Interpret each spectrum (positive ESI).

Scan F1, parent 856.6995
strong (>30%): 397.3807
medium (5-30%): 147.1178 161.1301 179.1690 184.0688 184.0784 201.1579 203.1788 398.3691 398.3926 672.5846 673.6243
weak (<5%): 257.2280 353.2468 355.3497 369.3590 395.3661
Ion C53H94NO7+, likely [M+NH4]+ of C53H90O7; structure open. Likely class: Steroids and steroid derivatives. Retention time: 6.0 min. CE 20.
Fragment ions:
- 147.1178 = C11H15+
- 203.1788 = C15H23+
- 353.2468 = C24H33O2+
- 395.3661 = C29H47+
- 397.3807 = C29H49+
- 398.3926 = C29H50+•
Possible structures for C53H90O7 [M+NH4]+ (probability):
- CCCCCC=CCC=CCCCCCCCC(=O)OCC1OC(OC2CCC3(C)C(=CCC4C3CCC3(C)C(C(C)CCC(CC)C(C)C)CCC43)C2)C(O)C(O)C1O (30%)
- CCCCCCC=CCC=CCCCCCCCC(=O)OCC1OC(OC2CCC3(C)C(=CCC4C3CCC3(C)C(C(C)CCC(C)C(C)C)CCC43)C2)C(O)C(O)C1O (10%)
- Isofucosterol 3-O-[6-O-(9-Octadecenoyl)-b-glucopyranoside], CC=C(CCC(C)C1CCC2C3CC=C4CC(OC5OC(COC(=O)CCCCCCCC=CCCCCCCCC)C(O)C(O)C5O)CCC4(C)C3CCC12C)C(C)C (8%)
- CCCCCCCCCC=CCCCCCCCC(=O)OCC1OC(OC2CCC3(C)C(=CCC4C3CCC3(C)C(C(C)C=CC(C)C(C)C)CCC43)C2)C(O)C(O)C1O (3%)
- other (49%)

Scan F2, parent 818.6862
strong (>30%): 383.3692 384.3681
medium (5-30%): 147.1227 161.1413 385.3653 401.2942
Tentatively CCCCCCCCCCCCCCCC(=O)OCC1OC(OC2CCC3(C)C(=CCC4C3CCC3(C)C(C(C)CCC(C)C(C)C)CCC43)C2)C(O)C(O)C1O or a related isomer (C50H88O7, [M+NH4]+). Likely class: Steroids and steroid derivatives. Retention time: 6.1 min. CE 20.
Fragment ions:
- 383.3692 = C28H47+
- 401.2942 = C25H39NO3+•
Possible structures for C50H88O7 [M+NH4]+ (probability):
- CCCCCCCCCCCCCCCC(=O)OCC1OC(OC2CCC3(C)C(=CCC4C3CCC3(C)C(C(C)CCC(C)C(C)C)CCC43)C2)C(O)C(O)C1O (51%)
- CCCCCCCCCCCCCCCCC(=O)OCC1OC(OC2CCC3(C)C(=CCC4C3CCC3(C)C(C(C)CCCC(C)C)CCC43)C2)C(O)C(O)C1O (3%)
- other (46%)

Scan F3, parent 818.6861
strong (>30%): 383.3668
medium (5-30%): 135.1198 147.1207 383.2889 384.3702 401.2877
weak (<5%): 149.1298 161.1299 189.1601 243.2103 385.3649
[M+NH4]+ of C50H88O7; probably CCCCCCCCCCCCCCCC(=O)OCC1OC(OC2CCC3(C)C(=CCC4C3CCC3(C)C(C(C)CCC(C)C(C)C)CCC43)C2)C(O)C(O)C1O or a near isomer. Likely class: Steroids and steroid derivatives. A better scan would help confirm this. Retention time: 6.0 min. CE 20.
Fragment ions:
- 243.2103 = C18H27+
- 383.3668 = C28H47+
- 401.2877 = C22H41O6+
Possible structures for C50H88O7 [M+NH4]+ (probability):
- CCCCCCCCCCCCCCCC(=O)OCC1OC(OC2CCC3(C)C(=CCC4C3CCC3(C)C(C(C)CCC(C)C(C)C)CCC43)C2)C(O)C(O)C1O (44%)
- CCCCCCCCCCCCCCCC(=O)OCC1OC(OC2CCC3C(=CCC4C3CCC3(C)C(C(C)CCC(CC)C(C)C)CCC43)C2)C(O)C(O)C1O (in silico) (4%)
- CCCCCCCCCCCCCCCC(=O)OCC1OC(OC2CCC3(C)C(=CCC4C5CCC(C(C)CCC(CC)C(C)C)C5CCC43)C2)C(O)C(O)C1O (in silico) (3%)
- other (49%)

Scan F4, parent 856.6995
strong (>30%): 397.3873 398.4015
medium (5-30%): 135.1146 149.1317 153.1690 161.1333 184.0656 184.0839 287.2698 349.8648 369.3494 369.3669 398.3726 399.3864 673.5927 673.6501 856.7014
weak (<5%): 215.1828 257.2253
The ion is C53H94NO7+. A better scan would help confirm this. Much of the strong signal is not assigned to this ion. Retention time: 6.0 min. CE 20.

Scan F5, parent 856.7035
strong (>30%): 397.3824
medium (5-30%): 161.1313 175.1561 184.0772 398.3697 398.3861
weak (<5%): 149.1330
CCCCCC=CCC=CCCCCCCCC(=O)OCC1OC(OC2CCC3(C)C(=CCC4C3CCC3(C)C(C(C)CCC(CC)C(C)C)CCC43)C2)C(O)C(O)C1O or a close isomer (C53H90O7, [M+NH4]+). Likely class: Steroids and steroid derivatives. A better scan would help confirm this. Retention time: 6.0 min. CE 20.
Fragment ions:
- 149.1330 = C11H17+
- 397.3824 = C29H49+
Possible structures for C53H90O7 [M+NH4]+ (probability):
- CCCCCC=CCC=CCCCCCCCC(=O)OCC1OC(OC2CCC3(C)C(=CCC4C3CCC3(C)C(C(C)CCC(CC)C(C)C)CCC43)C2)C(O)C(O)C1O (26%)
- other (74%)

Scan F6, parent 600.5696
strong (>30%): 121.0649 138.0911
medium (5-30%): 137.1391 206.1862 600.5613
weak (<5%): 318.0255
[M+H]+ of C40H73NO2; probably N-[2-(4-hydroxyphenyl)ethyl]dotriacontanamide, CCCCCCCCCCCCCCCCCCCCCCCCCCCCCCCC(=O)NCCc1ccc(O)cc1 or a near isomer. Likely class: Phenols. A better scan would help confirm this. Retention time: 6.1 min. CE 20.
Fragment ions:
- 121.0649 = C8H9O+
- 138.0911 = C8H12NO+
Possible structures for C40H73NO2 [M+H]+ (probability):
- N-[2-(4-hydroxyphenyl)ethyl]dotriacontanamide, CCCCCCCCCCCCCCCCCCCCCCCCCCCCCCCC(=O)NCCc1ccc(O)cc1 (72%)
- other (28%)

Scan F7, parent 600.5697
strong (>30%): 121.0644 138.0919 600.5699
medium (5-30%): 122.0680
Tentatively N-[2-(4-hydroxyphenyl)ethyl]dotriacontanamide, CCCCCCCCCCCCCCCCCCCCCCCCCCCCCCCC(=O)NCCc1ccc(O)cc1 or a related isomer (C40H73NO2, [M+H]+). Likely class: Phenols. Retention time: 6.0 min. CE 20.
Fragment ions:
- 121.0644 = C8H9O+
- 138.0919 = C8H12NO+
- 600.5699 = precursor
Possible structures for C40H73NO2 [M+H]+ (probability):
- N-[2-(4-hydroxyphenyl)ethyl]dotriacontanamide, CCCCCCCCCCCCCCCCCCCCCCCCCCCCCCCC(=O)NCCc1ccc(O)cc1 (69%)
- other (31%)

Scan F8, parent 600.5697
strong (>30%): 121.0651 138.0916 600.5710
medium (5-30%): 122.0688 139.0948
Tentatively N-[2-(4-hydroxyphenyl)ethyl]dotriacontanamide, CCCCCCCCCCCCCCCCCCCCCCCCCCCCCCCC(=O)NCCc1ccc(O)cc1 or a related isomer (C40H73NO2, [M+H]+). Likely class: Phenols. Retention time: 6.0 min. CE 20.
Fragment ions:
- 121.0651 = C8H9O+
- 138.0916 = C8H12NO+
- 600.5710 = precursor
Possible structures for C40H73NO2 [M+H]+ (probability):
- N-[2-(4-hydroxyphenyl)ethyl]dotriacontanamide, CCCCCCCCCCCCCCCCCCCCCCCCCCCCCCCC(=O)NCCc1ccc(O)cc1 (69%)
- other (31%)

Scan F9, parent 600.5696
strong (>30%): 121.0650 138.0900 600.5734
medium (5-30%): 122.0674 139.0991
[M+H]+ of C40H73NO2; probably N-[2-(4-hydroxyphenyl)ethyl]dotriacontanamide, CCCCCCCCCCCCCCCCCCCCCCCCCCCCCCCC(=O)NCCc1ccc(O)cc1 or a near isomer. Likely class: Phenols. A better scan would help confirm this. Retention time: 6.1 min. CE 20.
Fragment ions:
- 121.0650 = C8H9O+
- 600.5734 = precursor
Possible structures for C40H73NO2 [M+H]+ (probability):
- N-[2-(4-hydroxyphenyl)ethyl]dotriacontanamide, CCCCCCCCCCCCCCCCCCCCCCCCCCCCCCCC(=O)NCCc1ccc(O)cc1 (72%)
- other (28%)

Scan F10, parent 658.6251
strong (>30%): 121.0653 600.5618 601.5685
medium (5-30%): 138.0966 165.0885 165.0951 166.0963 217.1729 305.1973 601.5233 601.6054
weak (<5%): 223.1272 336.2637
Tentative formulas, best first: C40H85NO3P+ (50% of fragment height). Low-mass fragments fit 121.0653 C8H9O+. Retention time: 6.0 min. CE 20.

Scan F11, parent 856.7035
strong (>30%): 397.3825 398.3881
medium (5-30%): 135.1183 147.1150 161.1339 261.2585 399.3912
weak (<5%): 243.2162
CCCCCC=CCC=CCCCCCCCC(=O)OCC1OC(OC2CCC3(C)C(=CCC4C3CCC3(C)C(C(C)CCC(CC)C(C)C)CCC43)C2)C(O)C(O)C1O or a close isomer (C53H90O7, [M+NH4]+). Likely class: Steroids and steroid derivatives. A better scan would help confirm this. Retention time: 6.0 min. CE 20.
Fragment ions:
- 261.2585 = C19H33+
- 397.3825 = C29H49+
Possible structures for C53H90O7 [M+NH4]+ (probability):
- CCCCCC=CCC=CCCCCCCCC(=O)OCC1OC(OC2CCC3(C)C(=CCC4C3CCC3(C)C(C(C)CCC(CC)C(C)C)CCC43)C2)C(O)C(O)C1O (26%)
- other (74%)

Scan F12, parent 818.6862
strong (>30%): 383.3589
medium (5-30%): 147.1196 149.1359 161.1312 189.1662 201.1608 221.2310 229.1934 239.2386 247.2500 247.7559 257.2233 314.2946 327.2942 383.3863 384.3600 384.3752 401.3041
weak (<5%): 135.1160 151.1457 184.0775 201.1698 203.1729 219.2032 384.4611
The ion is C50H92NO7+. A better scan would help confirm this. Much of the strong signal is not assigned to this ion. Retention time: 6.1 min. CE 20.

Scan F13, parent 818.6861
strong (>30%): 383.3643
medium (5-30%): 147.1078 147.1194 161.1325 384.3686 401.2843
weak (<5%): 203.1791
The ion is C50H92NO7+. A better scan would help confirm this. Retention time: 6.0 min. CE 20.

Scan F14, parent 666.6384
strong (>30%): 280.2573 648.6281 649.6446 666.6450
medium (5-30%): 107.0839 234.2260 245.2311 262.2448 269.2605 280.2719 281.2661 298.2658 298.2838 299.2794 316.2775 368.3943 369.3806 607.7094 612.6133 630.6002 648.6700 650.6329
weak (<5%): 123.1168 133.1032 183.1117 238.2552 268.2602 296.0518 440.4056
Best ion formula, uncertain: C42H84NO4+. Retention time: 6.0 min. CE 20.

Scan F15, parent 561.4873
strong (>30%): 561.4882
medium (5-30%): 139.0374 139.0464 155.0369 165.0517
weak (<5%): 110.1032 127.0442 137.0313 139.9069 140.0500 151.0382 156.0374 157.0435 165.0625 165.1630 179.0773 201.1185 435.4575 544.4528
Best ion formula, uncertain: C36H65O4+. A better scan would help confirm this. Retention time: 6.1 min. CE 20.

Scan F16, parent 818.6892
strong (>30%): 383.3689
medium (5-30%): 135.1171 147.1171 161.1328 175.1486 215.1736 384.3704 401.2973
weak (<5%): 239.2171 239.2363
Tentatively CCCCCCCCCCCCCCCC(=O)OCC1OC(OC2CCC3(C)C(=CCC4C3CCC3(C)C(C(C)CCC(C)C(C)C)CCC43)C2)C(O)C(O)C1O or a related isomer (C50H88O7, [M+NH4]+). Likely class: Steroids and steroid derivatives. Retention time: 6.0 min. CE 20.
Fragment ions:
- 135.1171 = C10H15+
- 147.1171 = C11H15+
- 161.1328 = C12H17+
- 175.1486 = C13H19+
- 239.2363 = C16H31O+
- 383.3689 = C28H47+
Possible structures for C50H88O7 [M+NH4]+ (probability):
- CCCCCCCCCCCCCCCC(=O)OCC1OC(OC2CCC3(C)C(=CCC4C3CCC3(C)C(C(C)CCC(C)C(C)C)CCC43)C2)C(O)C(O)C1O (53%)
- other (47%)

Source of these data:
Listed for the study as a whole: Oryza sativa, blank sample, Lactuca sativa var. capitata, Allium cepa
Mass spectrometer: Waters Xevo G2 Q-Tof
This injection: growth med: soil (promix and vermiculite); tissue: leaf, stem; organism: Allium ampeloprasum
Title: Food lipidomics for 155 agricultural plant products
